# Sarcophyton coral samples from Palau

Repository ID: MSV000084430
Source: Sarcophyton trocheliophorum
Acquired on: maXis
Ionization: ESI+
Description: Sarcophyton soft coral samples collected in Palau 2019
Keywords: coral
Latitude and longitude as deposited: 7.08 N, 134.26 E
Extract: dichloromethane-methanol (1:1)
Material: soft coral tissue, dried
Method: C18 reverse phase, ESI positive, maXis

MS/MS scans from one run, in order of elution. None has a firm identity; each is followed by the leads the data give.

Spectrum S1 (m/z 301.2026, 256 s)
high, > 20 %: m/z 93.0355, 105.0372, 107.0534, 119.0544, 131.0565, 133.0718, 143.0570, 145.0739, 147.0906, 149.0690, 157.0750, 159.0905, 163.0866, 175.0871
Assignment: Not annotated.

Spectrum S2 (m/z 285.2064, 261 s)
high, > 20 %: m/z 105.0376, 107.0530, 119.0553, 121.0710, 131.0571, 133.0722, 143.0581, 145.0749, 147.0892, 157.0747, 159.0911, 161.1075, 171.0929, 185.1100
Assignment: By mass alone: 161.1075 C10H13N2+.

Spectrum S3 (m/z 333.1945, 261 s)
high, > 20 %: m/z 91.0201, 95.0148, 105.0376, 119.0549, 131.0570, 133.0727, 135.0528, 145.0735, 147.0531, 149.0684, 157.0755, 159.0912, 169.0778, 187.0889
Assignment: By mass alone: 157.0755 C10H9N2+.

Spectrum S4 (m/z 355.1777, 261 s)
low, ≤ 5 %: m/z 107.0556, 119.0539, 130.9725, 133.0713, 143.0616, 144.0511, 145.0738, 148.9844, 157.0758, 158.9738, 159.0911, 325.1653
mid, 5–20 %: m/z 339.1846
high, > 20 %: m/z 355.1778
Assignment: Mass differences fit CH2O to 325.1653. By mass alone: 157.0758 C10H9N2+.

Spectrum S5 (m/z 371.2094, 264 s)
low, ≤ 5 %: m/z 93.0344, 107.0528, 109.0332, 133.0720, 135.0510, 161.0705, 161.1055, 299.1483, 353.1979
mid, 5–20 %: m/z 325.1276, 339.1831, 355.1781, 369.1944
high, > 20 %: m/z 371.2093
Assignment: Mass differences fit H2O to 353.1979, CH4O to 339.1831. Ranked ion formulas (unconfirmed): C18H32N2O4P+ (36% of fragment height).

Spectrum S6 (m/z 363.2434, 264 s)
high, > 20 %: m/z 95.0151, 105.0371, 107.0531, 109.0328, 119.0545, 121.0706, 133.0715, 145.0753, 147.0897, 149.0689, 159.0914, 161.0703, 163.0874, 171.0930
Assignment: Unknown.

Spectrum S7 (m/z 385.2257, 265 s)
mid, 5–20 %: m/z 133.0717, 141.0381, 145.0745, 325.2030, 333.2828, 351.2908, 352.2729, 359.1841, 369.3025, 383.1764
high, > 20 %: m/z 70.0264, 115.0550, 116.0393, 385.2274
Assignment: Mass differences fit C2H4O2 to 325.2030.

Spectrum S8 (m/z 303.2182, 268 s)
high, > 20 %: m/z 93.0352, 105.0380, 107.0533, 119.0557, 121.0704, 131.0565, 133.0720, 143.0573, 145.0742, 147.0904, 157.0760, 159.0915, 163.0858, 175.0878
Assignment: By mass alone: 157.0760 C10H9N2+.
